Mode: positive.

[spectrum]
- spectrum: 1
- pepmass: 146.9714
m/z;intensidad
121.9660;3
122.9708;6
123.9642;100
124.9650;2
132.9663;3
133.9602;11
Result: Likely inorganic or metal-containing ion. Confidence 0.80. Retention 9.3 min.

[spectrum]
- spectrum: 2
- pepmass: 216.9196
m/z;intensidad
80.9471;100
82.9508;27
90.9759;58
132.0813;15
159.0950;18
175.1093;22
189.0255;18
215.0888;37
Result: Likely inorganic or metal-containing ion. Confidence 0.80. Retention 9.4 min.

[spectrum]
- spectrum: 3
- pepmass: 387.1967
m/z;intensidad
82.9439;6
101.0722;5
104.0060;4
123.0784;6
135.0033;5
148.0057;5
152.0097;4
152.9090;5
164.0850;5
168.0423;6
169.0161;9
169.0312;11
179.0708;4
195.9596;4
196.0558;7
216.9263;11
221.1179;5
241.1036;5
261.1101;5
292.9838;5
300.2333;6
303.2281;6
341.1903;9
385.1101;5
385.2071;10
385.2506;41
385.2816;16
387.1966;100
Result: Mass differences fit CH2O2 to 341.1903. Small ions: 101.0722 C4H9N2O+. No formula scored well. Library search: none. Retention 9.5 min.

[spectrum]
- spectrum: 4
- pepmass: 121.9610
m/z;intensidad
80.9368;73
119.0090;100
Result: Likely inorganic or metal-containing ion. This scan alone may not settle the call. Confidence 0.64. Retention 9.7 min.

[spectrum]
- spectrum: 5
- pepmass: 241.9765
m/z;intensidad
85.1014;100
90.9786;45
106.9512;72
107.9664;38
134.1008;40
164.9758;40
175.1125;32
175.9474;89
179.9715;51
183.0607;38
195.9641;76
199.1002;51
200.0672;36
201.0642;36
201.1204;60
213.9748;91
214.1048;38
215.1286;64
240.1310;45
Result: Best ion formula, uncertain: C10H6Cl2NO2+. This scan alone may not settle the call. Retention 10.1 min.

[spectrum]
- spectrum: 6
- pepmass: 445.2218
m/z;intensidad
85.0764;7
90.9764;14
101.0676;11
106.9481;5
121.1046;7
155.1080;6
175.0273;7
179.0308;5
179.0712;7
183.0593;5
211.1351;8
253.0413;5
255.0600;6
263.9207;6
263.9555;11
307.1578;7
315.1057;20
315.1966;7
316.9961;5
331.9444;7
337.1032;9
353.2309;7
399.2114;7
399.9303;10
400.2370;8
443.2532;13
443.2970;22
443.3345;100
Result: Small ions: 155.1080 C9H15O2+, 85.0764 C4H9N2+. No formula scored well. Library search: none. Retention 10.3 min.

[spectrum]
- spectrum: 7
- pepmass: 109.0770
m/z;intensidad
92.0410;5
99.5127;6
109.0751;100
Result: Best ion formula, uncertain: C6H9N2+. This scan alone may not settle the call. Retention 10.3 min.

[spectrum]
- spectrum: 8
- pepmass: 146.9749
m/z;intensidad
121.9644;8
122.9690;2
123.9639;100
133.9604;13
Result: Likely inorganic or metal-containing ion. Confidence 0.80. Retention 10.4 min.

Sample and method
MS platform: impact
Study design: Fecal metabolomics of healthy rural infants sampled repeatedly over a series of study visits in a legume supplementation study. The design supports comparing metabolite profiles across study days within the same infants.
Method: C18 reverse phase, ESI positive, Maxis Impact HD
Run type: blank
Title: Malawi Legume Study
